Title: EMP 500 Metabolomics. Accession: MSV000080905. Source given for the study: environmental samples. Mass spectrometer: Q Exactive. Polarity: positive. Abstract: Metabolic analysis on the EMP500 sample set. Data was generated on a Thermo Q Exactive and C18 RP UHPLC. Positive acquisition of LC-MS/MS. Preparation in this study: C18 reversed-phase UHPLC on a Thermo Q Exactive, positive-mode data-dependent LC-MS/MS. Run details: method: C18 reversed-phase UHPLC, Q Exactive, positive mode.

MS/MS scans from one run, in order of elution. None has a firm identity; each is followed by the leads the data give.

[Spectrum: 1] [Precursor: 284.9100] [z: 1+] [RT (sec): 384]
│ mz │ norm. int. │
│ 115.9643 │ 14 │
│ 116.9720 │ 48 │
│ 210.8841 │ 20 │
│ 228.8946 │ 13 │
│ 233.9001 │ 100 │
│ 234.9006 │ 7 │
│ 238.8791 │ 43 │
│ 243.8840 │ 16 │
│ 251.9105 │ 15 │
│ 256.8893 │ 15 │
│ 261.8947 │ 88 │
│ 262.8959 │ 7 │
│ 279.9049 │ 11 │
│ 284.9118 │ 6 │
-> Reads as inorganic or metal-containing ion. (p = 0.80)

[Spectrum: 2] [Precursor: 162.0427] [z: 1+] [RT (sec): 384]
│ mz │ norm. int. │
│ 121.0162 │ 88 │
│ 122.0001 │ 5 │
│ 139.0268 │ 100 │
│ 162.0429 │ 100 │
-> Likely calcium adduct ion: CaC2H10N4O2+. (p = 0.67)

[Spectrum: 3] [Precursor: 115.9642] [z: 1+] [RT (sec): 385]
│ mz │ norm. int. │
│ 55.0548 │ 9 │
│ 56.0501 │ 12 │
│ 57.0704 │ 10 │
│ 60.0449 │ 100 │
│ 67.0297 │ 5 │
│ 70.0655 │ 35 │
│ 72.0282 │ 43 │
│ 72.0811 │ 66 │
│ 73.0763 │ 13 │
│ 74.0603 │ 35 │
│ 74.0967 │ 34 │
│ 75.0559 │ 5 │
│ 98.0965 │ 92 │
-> No annotation.

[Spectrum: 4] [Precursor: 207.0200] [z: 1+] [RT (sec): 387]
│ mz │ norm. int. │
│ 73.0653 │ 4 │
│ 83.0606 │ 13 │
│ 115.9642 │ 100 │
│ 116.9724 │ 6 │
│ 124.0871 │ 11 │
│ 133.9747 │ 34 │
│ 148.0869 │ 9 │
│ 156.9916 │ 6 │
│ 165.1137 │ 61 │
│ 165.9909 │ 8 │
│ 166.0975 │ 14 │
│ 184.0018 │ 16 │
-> Unknown.

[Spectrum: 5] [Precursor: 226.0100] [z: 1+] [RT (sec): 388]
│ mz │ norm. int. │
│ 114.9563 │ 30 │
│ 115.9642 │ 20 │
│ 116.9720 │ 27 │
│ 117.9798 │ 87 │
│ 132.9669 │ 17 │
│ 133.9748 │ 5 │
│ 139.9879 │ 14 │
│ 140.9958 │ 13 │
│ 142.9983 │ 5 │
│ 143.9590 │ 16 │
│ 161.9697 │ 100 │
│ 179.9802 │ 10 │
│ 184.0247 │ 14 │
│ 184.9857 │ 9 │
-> Reads as inorganic or metal-containing ion. (p = 0.80)

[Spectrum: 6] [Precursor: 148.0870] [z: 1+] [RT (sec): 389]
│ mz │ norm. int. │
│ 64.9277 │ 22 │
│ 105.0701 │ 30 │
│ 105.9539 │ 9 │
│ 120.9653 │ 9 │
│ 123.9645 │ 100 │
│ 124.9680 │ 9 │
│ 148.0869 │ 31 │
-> Composition C8H10N3+; not identified further. This scan alone may not settle the call. Much of the strong signal is not assigned to this ion.

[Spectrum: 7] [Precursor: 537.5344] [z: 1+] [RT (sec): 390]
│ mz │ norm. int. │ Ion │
│ 281.2950 │ 29 │ C18H37N2+ │
│ 282.2784 │ 100 │ C18H36NO+ │
│ 283.2822 │ 8 │  │
│ 299.3054 │ 19 │ C18H39N2O+ │
│ 537.5356 │ 4 │ C34H69N2O2+ (precursor) │
-> [M+H]+ of C34H68N2O2; a weak lead is N-[2-(hexadecanoylamino)ethyl]hexadecanamide, CCCCCCCCCCCCCCCC(=O)NCCNC(=O)CCCCCCCCCCCCCCC or something close to it. (p = 0.68).
Structure candidates for C34H68N2O2 [M+H]+, most likely first: N-[2-(hexadecanoylamino)ethyl]hexadecanamide, CCCCCCCCCCCCCCCC(=O)NCCNC(=O)CCCCCCCCCCCCCCC 68%; other 32%

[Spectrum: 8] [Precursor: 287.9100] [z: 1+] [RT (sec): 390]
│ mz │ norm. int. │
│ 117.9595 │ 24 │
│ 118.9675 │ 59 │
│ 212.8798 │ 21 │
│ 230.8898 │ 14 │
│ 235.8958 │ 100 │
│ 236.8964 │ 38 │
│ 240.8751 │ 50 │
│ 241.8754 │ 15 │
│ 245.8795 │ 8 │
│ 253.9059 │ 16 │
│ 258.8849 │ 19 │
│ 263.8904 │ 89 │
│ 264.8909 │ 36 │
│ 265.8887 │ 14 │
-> Reads as inorganic or metal-containing ion. (p = 0.80)

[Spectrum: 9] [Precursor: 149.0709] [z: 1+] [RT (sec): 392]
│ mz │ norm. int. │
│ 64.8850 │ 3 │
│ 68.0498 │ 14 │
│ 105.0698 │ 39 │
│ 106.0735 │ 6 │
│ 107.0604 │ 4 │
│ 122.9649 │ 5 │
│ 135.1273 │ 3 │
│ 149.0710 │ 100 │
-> Composition C8H9N2O+; not identified further.

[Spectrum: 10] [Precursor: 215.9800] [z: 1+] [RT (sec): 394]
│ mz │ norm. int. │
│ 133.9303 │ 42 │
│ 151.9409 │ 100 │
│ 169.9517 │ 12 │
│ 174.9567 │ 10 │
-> Reads as inorganic or metal-containing ion. (p = 0.80)

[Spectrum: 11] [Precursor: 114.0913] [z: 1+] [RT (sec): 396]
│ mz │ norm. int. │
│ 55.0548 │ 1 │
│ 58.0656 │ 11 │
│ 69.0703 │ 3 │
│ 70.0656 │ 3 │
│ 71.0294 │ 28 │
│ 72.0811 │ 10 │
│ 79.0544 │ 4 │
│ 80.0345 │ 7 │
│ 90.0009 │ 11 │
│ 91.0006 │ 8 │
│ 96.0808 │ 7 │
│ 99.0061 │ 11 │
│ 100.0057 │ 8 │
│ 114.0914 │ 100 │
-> Composition C6H12NO+; not identified further.

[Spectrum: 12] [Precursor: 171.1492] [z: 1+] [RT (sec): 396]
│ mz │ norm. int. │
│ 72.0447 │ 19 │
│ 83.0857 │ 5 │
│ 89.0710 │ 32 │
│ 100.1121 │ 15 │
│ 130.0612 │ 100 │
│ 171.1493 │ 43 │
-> Likely formula C9H18N2O ([M+H]+, ion C9H19N2O+).

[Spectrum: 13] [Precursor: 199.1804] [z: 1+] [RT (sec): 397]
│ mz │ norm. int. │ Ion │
│ 70.0239 │ 5 │  │
│ 74.0967 │ 100 │ C4H12N+ │
│ 83.0362 │ 5 │  │
│ 98.0606 │ 6 │ C5H8NO+ │
│ 100.0761 │ 28 │ C5H10NO+ │
│ 117.9594 │ 8 │  │
│ 139.0870 │ 11 │  │
│ 158.1547 │ 24 │ C9H20NO+ │
│ 199.1816 │ 27 │ C11H23N2O+ (precursor) │
-> Likely formula C11H22N2O ([M+H]+, ion C11H23N2O+). (p = 0.83).
Structure candidates for C11H22N2O [M+H]+, most likely first: 3-cyclohexyl-1,1-diethylurea, CCN(CC)C(=O)NC1CCCCC1 36%; other 64%

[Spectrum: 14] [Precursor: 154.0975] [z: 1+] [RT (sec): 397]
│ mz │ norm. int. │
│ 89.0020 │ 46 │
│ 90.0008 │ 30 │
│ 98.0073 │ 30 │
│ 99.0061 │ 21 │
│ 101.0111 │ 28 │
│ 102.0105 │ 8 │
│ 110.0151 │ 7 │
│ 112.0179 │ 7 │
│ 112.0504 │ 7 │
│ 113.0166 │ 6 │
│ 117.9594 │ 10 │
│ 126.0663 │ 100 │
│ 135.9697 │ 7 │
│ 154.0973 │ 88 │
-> Likely formula C7H11N3O ([M+H]+, ion C7H12N3O+).

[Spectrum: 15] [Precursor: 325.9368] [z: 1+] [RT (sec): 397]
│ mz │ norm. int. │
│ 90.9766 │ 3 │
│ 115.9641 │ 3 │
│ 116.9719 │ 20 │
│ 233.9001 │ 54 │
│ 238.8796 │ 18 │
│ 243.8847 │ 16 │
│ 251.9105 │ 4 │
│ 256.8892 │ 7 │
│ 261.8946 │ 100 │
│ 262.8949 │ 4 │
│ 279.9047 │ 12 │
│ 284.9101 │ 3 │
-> Reads as inorganic or metal-containing ion. (p = 0.80)

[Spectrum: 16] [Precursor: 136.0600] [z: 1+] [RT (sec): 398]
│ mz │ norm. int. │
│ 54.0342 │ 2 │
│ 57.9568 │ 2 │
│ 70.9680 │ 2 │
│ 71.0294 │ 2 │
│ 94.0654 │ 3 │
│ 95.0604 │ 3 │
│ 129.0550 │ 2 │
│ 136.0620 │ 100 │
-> Ion formula probably C4H10NO4+. This scan alone may not settle the call.

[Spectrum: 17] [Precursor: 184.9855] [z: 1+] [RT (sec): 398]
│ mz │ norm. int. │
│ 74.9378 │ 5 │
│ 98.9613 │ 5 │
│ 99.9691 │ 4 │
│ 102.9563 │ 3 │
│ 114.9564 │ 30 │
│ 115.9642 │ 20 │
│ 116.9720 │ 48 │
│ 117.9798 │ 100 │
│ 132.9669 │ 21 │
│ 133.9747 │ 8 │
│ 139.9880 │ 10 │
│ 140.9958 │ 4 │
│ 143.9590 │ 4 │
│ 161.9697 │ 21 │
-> Reads as inorganic or metal-containing ion. (p = 0.80)

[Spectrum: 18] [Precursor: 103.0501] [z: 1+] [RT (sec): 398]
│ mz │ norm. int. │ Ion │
│ 59.0611 │ 4 │ C2H7N2+ │
│ 60.0449 │ 100 │ C2H6NO+ │
│ 61.0401 │ 40 │  │
│ 103.0507 │ 4 │ C3H7N2O2+ (precursor) │
-> [M+H]+ of C3H6N2O2, probably Acetylurea, CC(=O)NC(N)=O. (p = 0.80).
Structure candidates for C3H6N2O2 [M+H]+, most likely first: Acetylurea, CC(=O)NC(N)=O 80%; other 20%

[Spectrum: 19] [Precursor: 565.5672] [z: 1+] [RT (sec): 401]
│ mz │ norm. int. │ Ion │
│ 99.8767 │ 5 │  │
│ 170.9883 │ 5 │  │
│ 281.2946 │ 34 │ C18H37N2+ │
│ 282.2780 │ 100 │ C18H36NO+ │
│ 299.3048 │ 21 │ C18H39N2O+ │
│ 309.3257 │ 24 │ C20H41N2+ │
│ 310.3099 │ 90 │ C20H40NO+ │
│ 311.3140 │ 6 │  │
│ 327.3374 │ 7 │ C20H43N2O+ │
│ 348.7568 │ 5 │  │
│ 374.7638 │ 6 │  │
│ 411.3105 │ 5 │  │
│ 454.0821 │ 5 │  │
│ 565.5623 │ 8 │ C36H73N2O2+ (precursor) │
-> Likely N-[2-(hexadecanoylamino)ethyl]octadecanamide, CCCCCCCCCCCCCCCCCC(=O)NCCNC(=O)CCCCCCCCCCCCCCC or a close isomer (C36H72N2O2, [M+H]+). (p = 0.73).
Structure candidates for C36H72N2O2 [M+H]+, most likely first: N-[2-(hexadecanoylamino)ethyl]octadecanamide, CCCCCCCCCCCCCCCCCC(=O)NCCNC(=O)CCCCCCCCCCCCCCC 73%; other 27%

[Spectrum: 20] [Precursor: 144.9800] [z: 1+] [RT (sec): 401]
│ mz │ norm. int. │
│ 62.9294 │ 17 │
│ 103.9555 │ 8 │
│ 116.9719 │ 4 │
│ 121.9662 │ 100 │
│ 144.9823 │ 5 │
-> Reads as inorganic or metal-containing ion. This scan alone may not settle the call. (p = 0.75)

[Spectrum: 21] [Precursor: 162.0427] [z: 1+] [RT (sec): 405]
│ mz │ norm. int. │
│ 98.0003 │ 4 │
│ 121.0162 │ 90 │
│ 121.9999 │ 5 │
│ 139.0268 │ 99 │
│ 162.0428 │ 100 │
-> Likely calcium adduct ion: CaC2H10N4O2+. (p = 0.67)

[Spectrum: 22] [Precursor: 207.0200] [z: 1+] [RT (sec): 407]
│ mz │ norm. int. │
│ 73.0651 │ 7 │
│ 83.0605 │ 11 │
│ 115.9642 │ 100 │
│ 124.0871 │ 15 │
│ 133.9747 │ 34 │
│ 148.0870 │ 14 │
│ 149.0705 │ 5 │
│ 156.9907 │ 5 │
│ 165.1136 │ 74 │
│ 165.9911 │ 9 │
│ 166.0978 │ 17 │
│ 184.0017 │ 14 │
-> Not annotated.

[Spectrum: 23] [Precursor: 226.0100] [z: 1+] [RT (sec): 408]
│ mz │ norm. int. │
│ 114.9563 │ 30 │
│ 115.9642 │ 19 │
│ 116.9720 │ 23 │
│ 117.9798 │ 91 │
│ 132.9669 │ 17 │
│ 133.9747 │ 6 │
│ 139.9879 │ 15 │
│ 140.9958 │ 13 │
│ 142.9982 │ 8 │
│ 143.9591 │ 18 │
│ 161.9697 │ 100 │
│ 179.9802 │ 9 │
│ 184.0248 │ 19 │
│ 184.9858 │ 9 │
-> Reads as inorganic or metal-containing ion. (p = 0.80)

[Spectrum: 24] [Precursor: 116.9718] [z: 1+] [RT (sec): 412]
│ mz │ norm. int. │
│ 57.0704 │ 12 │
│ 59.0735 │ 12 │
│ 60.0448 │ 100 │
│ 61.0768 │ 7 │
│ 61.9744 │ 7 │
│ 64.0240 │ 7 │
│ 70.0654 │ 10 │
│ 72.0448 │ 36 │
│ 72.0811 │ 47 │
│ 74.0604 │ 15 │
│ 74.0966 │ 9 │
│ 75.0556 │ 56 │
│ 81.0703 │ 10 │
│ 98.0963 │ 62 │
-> Not annotated.

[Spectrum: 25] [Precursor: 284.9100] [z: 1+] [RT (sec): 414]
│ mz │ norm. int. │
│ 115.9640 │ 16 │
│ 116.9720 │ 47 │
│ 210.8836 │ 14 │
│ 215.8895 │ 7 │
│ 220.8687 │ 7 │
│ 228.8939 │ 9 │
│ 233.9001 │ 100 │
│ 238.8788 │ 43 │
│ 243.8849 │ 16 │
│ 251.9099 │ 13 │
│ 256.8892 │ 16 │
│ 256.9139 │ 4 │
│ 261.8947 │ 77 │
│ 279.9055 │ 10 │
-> Reads as inorganic or metal-containing ion. (p = 0.80)

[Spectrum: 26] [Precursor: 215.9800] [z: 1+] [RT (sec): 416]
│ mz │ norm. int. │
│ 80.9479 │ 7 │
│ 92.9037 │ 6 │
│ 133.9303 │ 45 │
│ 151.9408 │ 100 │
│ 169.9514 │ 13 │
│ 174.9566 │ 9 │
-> Reads as inorganic or metal-containing ion. (p = 0.80)

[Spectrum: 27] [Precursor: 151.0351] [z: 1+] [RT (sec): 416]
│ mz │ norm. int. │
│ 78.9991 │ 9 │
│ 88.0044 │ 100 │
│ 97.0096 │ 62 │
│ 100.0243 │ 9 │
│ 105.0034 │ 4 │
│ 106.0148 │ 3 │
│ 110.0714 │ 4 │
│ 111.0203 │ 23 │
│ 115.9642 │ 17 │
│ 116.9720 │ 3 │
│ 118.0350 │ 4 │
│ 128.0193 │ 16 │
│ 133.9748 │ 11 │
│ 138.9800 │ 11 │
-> Likely magnesium adduct ion: MgC5H7N2O2+. This scan alone may not settle the call. (p = 0.80)

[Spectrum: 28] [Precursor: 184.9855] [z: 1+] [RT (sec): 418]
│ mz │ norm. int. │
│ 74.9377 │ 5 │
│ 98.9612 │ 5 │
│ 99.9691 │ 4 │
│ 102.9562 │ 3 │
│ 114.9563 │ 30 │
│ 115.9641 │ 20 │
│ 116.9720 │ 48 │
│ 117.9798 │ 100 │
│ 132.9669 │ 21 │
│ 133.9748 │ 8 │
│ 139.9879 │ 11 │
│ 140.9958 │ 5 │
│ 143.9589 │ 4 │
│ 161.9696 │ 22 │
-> Reads as inorganic or metal-containing ion. (p = 0.80)

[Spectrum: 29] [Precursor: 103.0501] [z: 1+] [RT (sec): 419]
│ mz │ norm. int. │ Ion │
│ 59.0608 │ 6 │ C2H7N2+ │
│ 60.0449 │ 100 │ C2H6NO+ │
│ 61.0401 │ 38 │  │
-> [M+H]+ of C3H6N2O2, probably Acetylurea, CC(=O)NC(N)=O. (p = 0.80).
Structure candidates for C3H6N2O2 [M+H]+, most likely first: Acetylurea, CC(=O)NC(N)=O 80%; other 20%
